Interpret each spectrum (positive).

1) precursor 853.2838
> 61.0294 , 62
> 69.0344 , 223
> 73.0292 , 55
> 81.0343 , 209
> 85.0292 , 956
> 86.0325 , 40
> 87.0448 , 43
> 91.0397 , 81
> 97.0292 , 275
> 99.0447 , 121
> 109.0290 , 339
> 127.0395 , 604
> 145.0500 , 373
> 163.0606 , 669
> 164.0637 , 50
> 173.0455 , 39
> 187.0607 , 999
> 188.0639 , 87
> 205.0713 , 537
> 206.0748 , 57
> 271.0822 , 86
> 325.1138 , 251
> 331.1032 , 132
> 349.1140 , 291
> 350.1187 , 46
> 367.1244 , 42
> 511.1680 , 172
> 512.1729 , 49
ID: Fragments: 187.0607 C8H11O5+, 163.0606 C6H11O5+, 85.0292 C4H5O2+. Tentative composition C32H53O26+. Retention time: 59 s.

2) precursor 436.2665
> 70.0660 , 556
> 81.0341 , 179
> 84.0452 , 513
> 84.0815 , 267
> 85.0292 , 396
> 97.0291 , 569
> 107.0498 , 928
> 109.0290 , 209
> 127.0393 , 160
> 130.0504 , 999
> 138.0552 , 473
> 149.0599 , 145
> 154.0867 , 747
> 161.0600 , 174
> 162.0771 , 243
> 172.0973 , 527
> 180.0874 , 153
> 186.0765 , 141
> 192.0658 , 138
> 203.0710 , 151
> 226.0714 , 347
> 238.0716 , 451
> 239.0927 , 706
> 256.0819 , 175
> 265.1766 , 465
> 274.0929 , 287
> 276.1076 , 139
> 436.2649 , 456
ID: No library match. No confident formula. By mass alone: 154.0867 C8H12NO2+, 130.0504 C5H8NO3+, 107.0498 C7H7O+. Retention time: 59 s.

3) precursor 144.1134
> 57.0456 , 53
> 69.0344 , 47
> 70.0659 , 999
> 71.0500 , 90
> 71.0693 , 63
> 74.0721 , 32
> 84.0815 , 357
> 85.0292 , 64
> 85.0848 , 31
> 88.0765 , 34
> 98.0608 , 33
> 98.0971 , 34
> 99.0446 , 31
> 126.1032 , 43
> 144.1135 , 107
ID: Peaks explained: 84.0815 C5H10N+, 71.0500 C4H7O+, 70.0659 C4H8N+, 57.0456 C2H5N2+. C6H14N3O+; most likely C6H13N3O as [M+H]+. No structure assigned. Retention time: 60 s.

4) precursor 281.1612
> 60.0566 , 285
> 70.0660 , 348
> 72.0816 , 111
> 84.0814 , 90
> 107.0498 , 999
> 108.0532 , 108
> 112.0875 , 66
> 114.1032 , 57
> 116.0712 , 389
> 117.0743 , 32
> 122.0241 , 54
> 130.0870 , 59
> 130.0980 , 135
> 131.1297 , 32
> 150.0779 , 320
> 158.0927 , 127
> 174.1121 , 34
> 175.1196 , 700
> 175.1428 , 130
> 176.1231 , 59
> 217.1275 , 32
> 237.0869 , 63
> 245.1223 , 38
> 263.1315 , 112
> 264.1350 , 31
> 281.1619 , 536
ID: Peaks explained: 175.1196 C6H15N4O2+, 158.0927 C6H12N3O2+, 130.0980 C5H12N3O+, 116.0712 C5H10NO2+, 107.0498 C7H7O+, 70.0660 C4H8N+. C13H21N4O3+; most likely C13H20N4O3 as [M+H]+. No structure assigned. Class: Carboxylic acids and derivatives. Retention time: 60 s.
Candidates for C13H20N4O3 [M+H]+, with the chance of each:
  NC(N)=NCCCC(NCc1ccccc1O)C(=O)O: 0.10
  not listed: 0.90

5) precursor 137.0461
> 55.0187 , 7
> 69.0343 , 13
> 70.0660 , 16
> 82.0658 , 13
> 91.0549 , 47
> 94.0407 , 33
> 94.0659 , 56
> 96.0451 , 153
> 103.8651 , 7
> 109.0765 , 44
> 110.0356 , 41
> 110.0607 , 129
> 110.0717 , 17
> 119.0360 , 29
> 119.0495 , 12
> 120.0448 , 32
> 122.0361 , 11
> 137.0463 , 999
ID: Fragment formulas: 119.0360 C5H3N4+, 110.0356 C4H4N3O+, 94.0407 C4H4N3+, 55.0187 C3H3O+. C5H5N4O+; most likely C5H4N4O as [M+H]+. No structure assigned. Retention time: 60 s.

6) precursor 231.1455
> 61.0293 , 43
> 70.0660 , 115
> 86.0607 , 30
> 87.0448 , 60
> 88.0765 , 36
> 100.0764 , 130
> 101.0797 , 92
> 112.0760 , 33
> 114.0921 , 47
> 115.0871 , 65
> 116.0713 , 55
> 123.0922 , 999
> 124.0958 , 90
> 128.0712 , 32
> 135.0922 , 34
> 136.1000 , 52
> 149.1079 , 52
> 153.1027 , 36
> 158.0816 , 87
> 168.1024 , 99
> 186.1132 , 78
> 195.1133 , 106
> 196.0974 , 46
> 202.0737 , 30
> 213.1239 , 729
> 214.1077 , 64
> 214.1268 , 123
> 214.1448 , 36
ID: Tentative composition C9H19N4O3+. This spectrum alone may not be enough to confirm it. Retention time: 60 s.

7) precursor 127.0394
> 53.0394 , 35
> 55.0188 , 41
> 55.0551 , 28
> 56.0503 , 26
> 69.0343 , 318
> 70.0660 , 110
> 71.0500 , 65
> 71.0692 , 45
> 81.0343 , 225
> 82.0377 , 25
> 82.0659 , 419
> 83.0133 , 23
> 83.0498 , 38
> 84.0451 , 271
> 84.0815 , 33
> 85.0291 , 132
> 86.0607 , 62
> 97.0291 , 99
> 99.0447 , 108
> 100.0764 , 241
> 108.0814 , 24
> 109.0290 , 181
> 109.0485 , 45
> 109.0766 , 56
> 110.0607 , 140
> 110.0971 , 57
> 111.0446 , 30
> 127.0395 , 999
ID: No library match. No confident formula. Neutral losses: H2O to 109.0290, CO to 99.0447, C2H2O to 85.0291, CH2O2 to 81.0343. By mass alone: 109.0290 C6H5O2+, 81.0343 C5H5O+, 69.0343 C4H5O+. Retention time: 60 s.

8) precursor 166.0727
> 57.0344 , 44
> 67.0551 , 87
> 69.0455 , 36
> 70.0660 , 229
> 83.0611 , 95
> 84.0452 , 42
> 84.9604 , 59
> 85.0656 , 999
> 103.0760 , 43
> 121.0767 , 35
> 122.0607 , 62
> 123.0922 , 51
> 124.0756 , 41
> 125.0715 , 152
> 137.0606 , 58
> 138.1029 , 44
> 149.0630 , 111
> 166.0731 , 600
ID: Tentative composition C6H8N5O+. This spectrum alone may not be enough to confirm it. Some main peaks are unassigned, so the spectrum may be mixed. Retention time: 61 s.

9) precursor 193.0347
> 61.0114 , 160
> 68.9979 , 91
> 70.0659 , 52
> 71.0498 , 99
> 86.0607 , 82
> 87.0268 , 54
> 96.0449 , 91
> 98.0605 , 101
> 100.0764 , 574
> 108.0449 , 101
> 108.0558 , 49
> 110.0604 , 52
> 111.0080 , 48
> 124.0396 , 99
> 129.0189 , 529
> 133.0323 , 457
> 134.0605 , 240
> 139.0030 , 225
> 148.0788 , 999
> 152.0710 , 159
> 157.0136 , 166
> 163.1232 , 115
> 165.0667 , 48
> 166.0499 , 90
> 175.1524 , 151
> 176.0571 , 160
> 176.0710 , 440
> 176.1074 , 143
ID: Fragment formulas: 157.0136 C6H5O5+, 129.0189 C5H5O4+, 111.0080 C5H3O3+, 71.0498 C4H7O+, 68.9979 C3HO2+. The ion is C6H9O7+. Some main peaks are unassigned, so the spectrum may be mixed. Retention time: 61 s.

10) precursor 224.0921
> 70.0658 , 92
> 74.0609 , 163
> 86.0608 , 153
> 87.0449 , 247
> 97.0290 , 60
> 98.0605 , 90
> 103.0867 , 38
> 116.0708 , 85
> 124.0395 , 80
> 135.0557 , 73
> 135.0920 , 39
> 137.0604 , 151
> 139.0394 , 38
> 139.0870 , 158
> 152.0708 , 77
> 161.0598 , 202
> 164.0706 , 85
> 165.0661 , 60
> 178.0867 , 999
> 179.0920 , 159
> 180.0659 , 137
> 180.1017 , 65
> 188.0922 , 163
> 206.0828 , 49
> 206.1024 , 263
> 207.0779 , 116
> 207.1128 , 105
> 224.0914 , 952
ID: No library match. Tentative formulas, best first: C11H14NO4+ 0.94. The first would be C11H13NO4 as [M+H]+. Assuming C11H14NO4+: main product ions: 178.0867 C10H12NO2+, 161.0598 C10H9O2+, 87.0449 C4H7O2+. Neutral losses: CH2O2 to 178.0867. Retention time: 61 s.

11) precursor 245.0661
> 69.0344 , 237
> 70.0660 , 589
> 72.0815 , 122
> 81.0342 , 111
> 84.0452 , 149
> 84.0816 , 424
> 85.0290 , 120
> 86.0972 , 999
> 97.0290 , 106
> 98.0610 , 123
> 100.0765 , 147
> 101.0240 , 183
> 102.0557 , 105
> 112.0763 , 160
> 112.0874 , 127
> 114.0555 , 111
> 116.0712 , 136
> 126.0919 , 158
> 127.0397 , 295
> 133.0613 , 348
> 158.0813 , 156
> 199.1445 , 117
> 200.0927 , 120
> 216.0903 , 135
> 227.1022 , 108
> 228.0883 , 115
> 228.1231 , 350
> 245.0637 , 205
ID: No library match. No confident formula. Neutral losses: C6H8O6 to 69.0344. By mass alone: 127.0397 C6H7O3+, 101.0240 C4H5O3+, 84.0452 C4H6NO+. Retention time: 61 s.

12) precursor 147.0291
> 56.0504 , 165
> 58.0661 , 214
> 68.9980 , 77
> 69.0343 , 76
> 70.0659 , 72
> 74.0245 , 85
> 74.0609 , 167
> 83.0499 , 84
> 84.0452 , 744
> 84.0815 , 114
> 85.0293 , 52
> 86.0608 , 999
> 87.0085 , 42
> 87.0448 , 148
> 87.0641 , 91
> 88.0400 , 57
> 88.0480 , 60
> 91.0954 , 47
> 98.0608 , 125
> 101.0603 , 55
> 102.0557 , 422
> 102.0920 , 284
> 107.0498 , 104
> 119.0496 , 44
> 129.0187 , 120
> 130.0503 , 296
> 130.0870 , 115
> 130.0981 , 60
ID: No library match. No confident formula. Neutral losses: H2O to 129.0187. By mass alone: 129.0187 C5H5O4+, 87.0448 C4H7O2+, 84.0452 C4H6NO+. Possible markers: 84.0452 (glutamate or glutamine fragment). Retention time: 61 s.

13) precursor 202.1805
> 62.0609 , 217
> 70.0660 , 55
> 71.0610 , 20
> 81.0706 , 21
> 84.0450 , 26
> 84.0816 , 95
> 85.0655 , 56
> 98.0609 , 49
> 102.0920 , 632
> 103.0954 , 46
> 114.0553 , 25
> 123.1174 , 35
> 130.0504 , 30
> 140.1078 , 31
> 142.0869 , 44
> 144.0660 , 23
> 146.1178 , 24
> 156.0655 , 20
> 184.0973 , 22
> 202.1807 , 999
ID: Fragments: 102.0920 C5H12NO+, 98.0609 C5H8NO+, 85.0655 C5H9O+, 84.0816 C5H10N+, 70.0660 C4H8N+, 62.0609 C2H8NO+. [M+H]+ of C11H23NO2, probably 4-Hydroxy-1-(2-hydroxyethyl)-2,2,6,6-tetramethylpiperidine, CC1(C)CC(O)CC(C)(C)N1CCO. Class: Piperidines. Retention time: 62 s.
Candidates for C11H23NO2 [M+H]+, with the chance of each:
  4-Hydroxy-1-(2-hydroxyethyl)-2,2,6,6-tetramethylpiperidine, CC1(C)CC(O)CC(C)(C)N1CCO: 0.75
  1-(2-hydroxyethyl)-2,2,5,6-tetramethylpiperidin-4-ol, CC1C(O)CC(C)(C)N(CCO)C1C: 0.04
  1-(2-hydroxyethyl)-2,2,5,5-tetramethylpiperidin-4-ol, CC1(C)CN(CCO)C(C)(C)CC1O: 0.04
  not listed: 0.17

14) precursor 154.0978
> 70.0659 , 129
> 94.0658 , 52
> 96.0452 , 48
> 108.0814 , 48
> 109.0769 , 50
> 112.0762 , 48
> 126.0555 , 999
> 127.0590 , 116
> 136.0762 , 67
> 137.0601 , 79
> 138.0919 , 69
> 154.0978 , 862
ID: Main product ions: 112.0762 C6H10NO+, 109.0769 C6H9N2+, 94.0658 C6H8N+, 70.0659 C4H8N+. The ion is C7H12N3O+. Retention time: 62 s.

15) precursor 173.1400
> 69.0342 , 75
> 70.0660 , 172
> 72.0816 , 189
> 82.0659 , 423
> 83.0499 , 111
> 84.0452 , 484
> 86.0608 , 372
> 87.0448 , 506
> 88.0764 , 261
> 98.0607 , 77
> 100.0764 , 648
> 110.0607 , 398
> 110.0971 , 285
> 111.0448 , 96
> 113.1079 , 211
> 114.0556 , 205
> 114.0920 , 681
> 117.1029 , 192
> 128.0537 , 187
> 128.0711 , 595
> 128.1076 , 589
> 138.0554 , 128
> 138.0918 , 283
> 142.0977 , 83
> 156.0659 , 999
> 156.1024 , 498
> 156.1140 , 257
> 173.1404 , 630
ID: Assigned ions: 114.0920 C6H12NO+, 100.0764 C5H10NO+, 88.0764 C4H10NO+, 86.0608 C4H8NO+, 84.0452 C4H6NO+, 82.0659 C5H8N+. Tentative composition C7H17N4O+. Retention time: 62 s.

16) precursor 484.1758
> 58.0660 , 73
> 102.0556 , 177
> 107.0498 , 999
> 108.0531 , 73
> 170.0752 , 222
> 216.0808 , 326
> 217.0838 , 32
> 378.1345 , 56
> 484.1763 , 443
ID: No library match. No confident formula. By mass alone: 107.0498 C7H7O+, 102.0556 C4H8NO2+. Retention time: 62 s.

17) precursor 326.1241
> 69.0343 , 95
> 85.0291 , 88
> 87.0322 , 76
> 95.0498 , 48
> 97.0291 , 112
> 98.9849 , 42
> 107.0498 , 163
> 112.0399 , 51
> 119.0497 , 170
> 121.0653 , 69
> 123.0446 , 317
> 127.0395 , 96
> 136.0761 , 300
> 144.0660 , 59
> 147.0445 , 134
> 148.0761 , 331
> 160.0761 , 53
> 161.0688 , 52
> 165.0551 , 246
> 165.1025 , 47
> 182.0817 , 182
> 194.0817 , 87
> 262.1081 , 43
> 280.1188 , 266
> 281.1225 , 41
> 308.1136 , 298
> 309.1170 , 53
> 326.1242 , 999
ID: Peaks explained: 148.0761 C9H10NO+, 136.0761 C8H10NO+, 123.0446 C7H7O2+. [M+H-H2O]+ of C15H21NO8; probably N-Fructosyl tyrosine, O=C(O)C(Cc1ccc(O)cc1)NCC1(O)OC(CO)C(O)C1O or a near isomer. Class: Carboxylic acids and derivatives. Retention time: 62 s.
Candidates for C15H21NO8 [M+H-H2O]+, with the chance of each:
  N-Fructosyl tyrosine, O=C(O)C(Cc1ccc(O)cc1)NCC1(O)OC(CO)C(O)C1O: 0.25
  N-(1-deoxy-fructopyranos-1-yl)-tyrosine betaine, O=C(O)C(Cc1ccc(O)cc1)NCC1(O)OCC(O)C(O)C1O: 0.12
  O=C(O)C(Cc1ccc(O)cc1)NCC(=O)C(O)C(O)C(O)CO: 0.08
  O=C(O)C(Cc1ccc(O)cc1)NC1(CO)OC(CO)C(O)C1O: 0.07
  not listed: 0.48

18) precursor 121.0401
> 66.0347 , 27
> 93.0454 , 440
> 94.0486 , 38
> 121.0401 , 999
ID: Fragment formulas: 93.0454 C5H5N2+, 66.0347 C4H4N+. C6H5N2O+; most likely C6H4N2O as [M+H]+. No structure assigned. Retention time: 63 s.

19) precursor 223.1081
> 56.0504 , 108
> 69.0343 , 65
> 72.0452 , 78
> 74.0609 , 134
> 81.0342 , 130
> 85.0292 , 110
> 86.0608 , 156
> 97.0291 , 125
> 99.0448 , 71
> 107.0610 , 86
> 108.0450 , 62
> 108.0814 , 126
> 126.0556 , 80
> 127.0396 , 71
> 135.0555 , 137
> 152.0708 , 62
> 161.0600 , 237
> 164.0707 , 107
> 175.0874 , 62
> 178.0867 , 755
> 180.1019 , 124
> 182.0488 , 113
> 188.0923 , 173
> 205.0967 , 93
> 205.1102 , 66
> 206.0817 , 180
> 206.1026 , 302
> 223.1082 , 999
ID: Fragment formulas: 206.0817 C11H12NO3+, 178.0867 C10H12NO2+, 161.0600 C10H9O2+. C11H15N2O3+; most likely C11H14N2O3 as [M+H]+. No structure assigned. Retention time: 63 s.

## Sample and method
Source: Cyrtopodium glutiniferum
Acquired on: Q Exactive Plus
Preparation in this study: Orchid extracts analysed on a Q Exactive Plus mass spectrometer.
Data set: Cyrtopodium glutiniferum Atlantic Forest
